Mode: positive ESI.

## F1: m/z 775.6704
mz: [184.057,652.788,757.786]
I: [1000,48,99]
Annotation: Tentative composition C44H92N2O6P+. This scan alone may not settle the call. Some main peaks are unassigned, so the spectrum may be mixed. Eluted at 1387 s.

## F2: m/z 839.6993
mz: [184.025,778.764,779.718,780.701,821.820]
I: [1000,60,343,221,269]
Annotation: Tentative composition C49H96N2O6P+. This scan alone may not settle the call. Eluted at 1400 s.

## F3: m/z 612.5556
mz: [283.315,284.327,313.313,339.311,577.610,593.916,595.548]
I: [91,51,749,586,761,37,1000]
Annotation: The ion is C37H74NO5+. This scan alone may not settle the call. Eluted at 1401 s.

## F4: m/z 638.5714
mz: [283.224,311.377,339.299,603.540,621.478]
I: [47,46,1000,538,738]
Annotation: Tentative composition C39H76NO5+. Some main peaks are unassigned, so the spectrum may be mixed. Eluted at 1403 s.

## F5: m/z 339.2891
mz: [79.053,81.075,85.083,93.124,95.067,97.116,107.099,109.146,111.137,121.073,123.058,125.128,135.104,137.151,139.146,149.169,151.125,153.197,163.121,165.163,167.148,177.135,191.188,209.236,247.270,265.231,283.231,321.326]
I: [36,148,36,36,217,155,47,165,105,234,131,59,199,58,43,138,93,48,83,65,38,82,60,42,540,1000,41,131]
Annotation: Tentative composition C21H39O3+. This scan alone may not settle the call. Eluted at 1405 s.

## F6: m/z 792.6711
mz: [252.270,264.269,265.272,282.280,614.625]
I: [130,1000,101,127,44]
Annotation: Probably HexCer 42:2;O2, C48H91NO8, as [M+H-H2O]+. Eluted at 1409 s.
Fragment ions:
- 252.270 C17H34N+
- 264.269 C18H34N+
- 282.280 C18H36NO+
- 614.625 C42H80NO+

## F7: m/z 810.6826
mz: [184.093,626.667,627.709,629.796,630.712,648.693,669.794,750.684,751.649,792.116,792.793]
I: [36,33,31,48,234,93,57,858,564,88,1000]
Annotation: The ion is C48H92NO8+. This scan alone may not settle the call. Eluted at 1411 s.

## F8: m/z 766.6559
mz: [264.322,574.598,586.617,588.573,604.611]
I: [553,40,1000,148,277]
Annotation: The ion is C46H88NO7+. This scan alone may not settle the call. Eluted at 1412 s.

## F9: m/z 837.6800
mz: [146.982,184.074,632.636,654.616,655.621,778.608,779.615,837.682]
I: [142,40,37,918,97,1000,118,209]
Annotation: Probably SM 42:1;O2, C47H95N2O6P, as [M+Na]+. Eluted at 1414 s.
Fragment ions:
- 146.982 C2H5NaO4P+
- 778.608 C44H86NNaO6P+ loss of C3H9N
- 837.682 C47H95N2NaO6P+ (precursor)

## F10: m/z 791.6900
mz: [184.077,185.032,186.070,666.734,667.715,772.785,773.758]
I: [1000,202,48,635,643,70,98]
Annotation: Tentative composition C45H94N2O6P+. What was isolated is the M+2 isotope of that ion. Eluted at 1420 s.

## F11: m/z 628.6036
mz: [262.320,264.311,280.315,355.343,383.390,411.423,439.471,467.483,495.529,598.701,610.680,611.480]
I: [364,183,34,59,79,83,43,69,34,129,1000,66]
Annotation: The ion is C42H78NO2+. This scan alone may not settle the call. Some main peaks are unassigned, so the spectrum may be mixed. Eluted at 1421 s.

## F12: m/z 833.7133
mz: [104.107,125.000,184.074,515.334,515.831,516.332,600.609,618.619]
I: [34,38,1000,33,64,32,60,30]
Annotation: Ion C47H98N2O7P+, likely [M+H]+ of C47H97N2O7P; structure open. This scan alone may not settle the call. Eluted at 1423 s.
Fragment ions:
- 184.074 C5H15NO4P+

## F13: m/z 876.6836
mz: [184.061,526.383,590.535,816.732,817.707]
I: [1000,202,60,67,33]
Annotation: A weak lead: PC O-44:6, C52H94NO7P, [M+H]+. This scan alone may not settle the call. Eluted at 1426 s.
Fragment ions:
- 184.061 C8H10NO4+

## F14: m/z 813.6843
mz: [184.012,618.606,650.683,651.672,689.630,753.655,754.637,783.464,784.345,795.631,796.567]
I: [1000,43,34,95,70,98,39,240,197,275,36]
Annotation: Tentative composition C47H94N2O6P+. This scan alone may not settle the call. Eluted at 1430 s.

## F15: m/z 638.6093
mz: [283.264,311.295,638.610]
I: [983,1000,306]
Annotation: Tentative composition C40H80NO4+. Eluted at 1430 s.
Fragment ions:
- 283.264 C18H35O2+
- 311.295 C20H39O2+
- 638.610 C40H80NO4+ (precursor)

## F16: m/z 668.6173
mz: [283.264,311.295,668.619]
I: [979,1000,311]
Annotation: Tentative composition C41H82NO5+. Eluted at 1431 s.
Fragment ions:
- 283.264 C18H35O2+
- 311.295 C20H39O2+
- 668.619 C41H82NO5+ (precursor)

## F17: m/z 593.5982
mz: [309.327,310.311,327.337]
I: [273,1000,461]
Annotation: [M+H]+ of C38H76N2O2; probably CCCCCCCCCCCCCCCCCC(=O)NCCNC(=O)CCCCCCCCCCCCCCCCC or a near isomer. Likely class: Fatty Acyls. Eluted at 1435 s.
Fragment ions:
- 309.327 C20H41N2+
- 310.311 C20H40NO+
- 327.337 C20H43N2O+
Structure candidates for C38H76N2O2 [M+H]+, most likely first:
- CCCCCCCCCCCCCCCCCC(=O)NCCNC(=O)CCCCCCCCCCCCCCCCC, p=0.75
- not listed, p=0.25

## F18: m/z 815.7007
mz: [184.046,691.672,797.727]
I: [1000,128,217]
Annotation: Tentative composition C47H96N2O6P+. Eluted at 1439 s.

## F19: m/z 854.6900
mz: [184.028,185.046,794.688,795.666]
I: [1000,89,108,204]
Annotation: Tentative composition C50H95NO7P+. What was isolated is the M+2 isotope of that ion. Eluted at 1440 s.

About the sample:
Acquired on: LTQ Velos ETD
Method: LC-MS/MS lipidomics positive mode
Run type: pooled QC
Title: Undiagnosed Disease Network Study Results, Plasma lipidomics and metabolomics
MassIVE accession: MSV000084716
